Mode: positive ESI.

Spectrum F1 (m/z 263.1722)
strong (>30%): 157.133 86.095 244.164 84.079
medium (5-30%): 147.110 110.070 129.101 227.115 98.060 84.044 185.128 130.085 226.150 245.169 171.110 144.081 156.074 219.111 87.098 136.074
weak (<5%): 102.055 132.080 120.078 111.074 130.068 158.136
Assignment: Small ions: 86.095 C5H12N+, 84.079 C5H10N+, 84.044 C4H6NO+. Observed at 41 s.

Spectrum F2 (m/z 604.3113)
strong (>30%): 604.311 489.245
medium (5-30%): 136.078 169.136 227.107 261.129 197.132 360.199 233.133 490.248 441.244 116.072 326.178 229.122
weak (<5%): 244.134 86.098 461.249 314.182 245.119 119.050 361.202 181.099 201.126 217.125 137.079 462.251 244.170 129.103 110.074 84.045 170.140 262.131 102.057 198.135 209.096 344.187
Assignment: Small ions: 129.103 C6H13N2O+, 84.045 C4H6NO+. Observed at 143 s.

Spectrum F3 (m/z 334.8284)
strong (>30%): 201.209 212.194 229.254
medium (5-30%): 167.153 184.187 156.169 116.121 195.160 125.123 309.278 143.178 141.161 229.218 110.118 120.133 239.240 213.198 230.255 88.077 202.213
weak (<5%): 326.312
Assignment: No confident match or formula. Observed at 153 s.

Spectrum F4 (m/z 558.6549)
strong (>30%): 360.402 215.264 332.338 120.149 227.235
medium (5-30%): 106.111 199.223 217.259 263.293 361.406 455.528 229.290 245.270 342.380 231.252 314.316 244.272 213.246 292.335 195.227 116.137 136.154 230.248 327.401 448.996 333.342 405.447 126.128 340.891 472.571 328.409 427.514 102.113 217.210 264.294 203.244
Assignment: Small ions: 126.128 C8H16N+. Observed at 160 s.

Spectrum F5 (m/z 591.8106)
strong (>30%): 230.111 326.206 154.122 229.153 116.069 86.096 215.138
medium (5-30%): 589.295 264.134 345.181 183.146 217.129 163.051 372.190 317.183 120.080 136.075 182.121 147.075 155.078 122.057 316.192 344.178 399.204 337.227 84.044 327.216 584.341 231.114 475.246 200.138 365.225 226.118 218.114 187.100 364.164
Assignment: Small ions: 147.075 C5H11N2O3+, 86.096 C5H12N+. Observed at 185 s.

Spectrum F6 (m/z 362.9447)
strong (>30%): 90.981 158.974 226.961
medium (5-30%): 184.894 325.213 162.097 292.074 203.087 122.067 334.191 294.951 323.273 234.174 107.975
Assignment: Likely inorganic or metal-containing ion. (p = 0.80). Observed at 601 s.

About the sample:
MS platform: maXis
Study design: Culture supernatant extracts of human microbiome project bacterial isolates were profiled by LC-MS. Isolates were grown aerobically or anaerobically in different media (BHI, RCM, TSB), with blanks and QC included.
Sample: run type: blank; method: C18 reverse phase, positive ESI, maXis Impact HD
Data set: HMP cultures full set
